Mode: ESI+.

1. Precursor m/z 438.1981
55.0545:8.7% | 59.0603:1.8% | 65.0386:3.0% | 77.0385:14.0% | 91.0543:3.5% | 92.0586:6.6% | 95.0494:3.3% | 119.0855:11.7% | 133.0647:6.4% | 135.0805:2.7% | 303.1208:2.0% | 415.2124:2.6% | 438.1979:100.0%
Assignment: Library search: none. Formula: undetermined. Low-mass fragments fit 119.0855 C9H11+, 77.0385 C6H5+, 55.0545 C4H7+.

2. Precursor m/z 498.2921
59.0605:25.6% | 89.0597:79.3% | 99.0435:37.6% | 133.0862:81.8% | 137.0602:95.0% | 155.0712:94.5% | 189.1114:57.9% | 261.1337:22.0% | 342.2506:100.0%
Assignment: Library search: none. Formula: undetermined. Low-mass fragments fit 137.0602 C8H9O2+, 133.0862 C6H13O3+, 89.0597 C4H9O2+. Commonly read as 133.0862 (polyethylene glycol unit), 89.0597 (polyethylene glycol unit), though other structures fit.

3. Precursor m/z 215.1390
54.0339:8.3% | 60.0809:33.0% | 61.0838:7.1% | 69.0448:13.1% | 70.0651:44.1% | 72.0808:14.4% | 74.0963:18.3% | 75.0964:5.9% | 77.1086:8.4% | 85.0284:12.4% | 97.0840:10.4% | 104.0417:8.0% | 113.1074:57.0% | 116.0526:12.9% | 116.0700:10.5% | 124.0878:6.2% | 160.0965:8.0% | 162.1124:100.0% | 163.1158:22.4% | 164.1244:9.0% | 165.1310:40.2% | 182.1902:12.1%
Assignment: Assigned ions: 162.1124 C7H16NO3+, 113.1074 C6H13N2+. Tentative composition C10H19N2O3+. Class: Carboxylic acids and derivatives.
